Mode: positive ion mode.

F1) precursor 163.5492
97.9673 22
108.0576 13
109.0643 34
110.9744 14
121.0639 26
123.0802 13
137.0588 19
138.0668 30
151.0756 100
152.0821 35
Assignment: Not annotated. RT 282 s.

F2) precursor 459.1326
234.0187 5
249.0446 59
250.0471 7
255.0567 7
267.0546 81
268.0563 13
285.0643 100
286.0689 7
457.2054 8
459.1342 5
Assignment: Formula candidates: C21H23N4O6S+, score 0.16. RT 282 s.

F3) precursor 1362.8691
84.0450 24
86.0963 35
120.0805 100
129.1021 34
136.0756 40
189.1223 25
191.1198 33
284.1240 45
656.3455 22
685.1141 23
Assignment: Small ions: 136.0756 C8H10NO+, 129.1021 C6H13N2O+, 120.0805 C8H10N+, 86.0963 C5H12N+, 84.0450 C4H6NO+. RT 364 s.

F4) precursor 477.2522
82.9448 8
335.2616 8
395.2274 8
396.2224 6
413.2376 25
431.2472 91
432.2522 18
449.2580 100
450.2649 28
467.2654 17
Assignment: Neutral losses: CO to 449.2580, CH2O2 to 431.2472. RT 387 s.

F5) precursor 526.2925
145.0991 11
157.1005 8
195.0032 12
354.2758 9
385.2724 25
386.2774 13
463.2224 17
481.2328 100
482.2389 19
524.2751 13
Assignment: Ion formula probably C27H45NO7P+. Likely class: Glycerophospholipids. This scan alone may not settle the call. Confidence 0.81. RT 408 s.
Peaks: 481.2328 = C25H38O7P+; 463.2224 = C25H36O6P+; 385.2724 = C25H37O3+; 157.1005 = C12H13+

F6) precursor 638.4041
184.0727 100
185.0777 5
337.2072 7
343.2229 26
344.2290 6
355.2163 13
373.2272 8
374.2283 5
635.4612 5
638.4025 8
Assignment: Ion formula probably C31H61NO10P+. Confidence 0.52. RT 467 s.
Peaks: 638.4025 = C31H61NO10P+ precursor; 374.2283 = C15H37NO7P+; 343.2229 = C15H36O6P+; 184.0727 = C5H15NO4P+

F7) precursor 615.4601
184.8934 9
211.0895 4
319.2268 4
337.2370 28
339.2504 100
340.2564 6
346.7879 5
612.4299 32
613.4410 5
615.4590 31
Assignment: Ion formula probably C36H64NaO6+. The call may need more than this one scan. Confidence 0.63. RT 596 s.
Peaks: 615.4590 = C36H64NaO6+ precursor; 339.2504 = C18H36NaO4+; 337.2370 = C20H33O4+; 319.2268 = C20H31O3+

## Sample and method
Source: Homo sapiens
Acquired on: maXis
Preparation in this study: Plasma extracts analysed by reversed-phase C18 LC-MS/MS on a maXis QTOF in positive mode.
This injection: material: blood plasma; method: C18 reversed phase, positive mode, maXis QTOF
Data set: ONR - Human-Plasma - QTOF
Tags: human, plasma
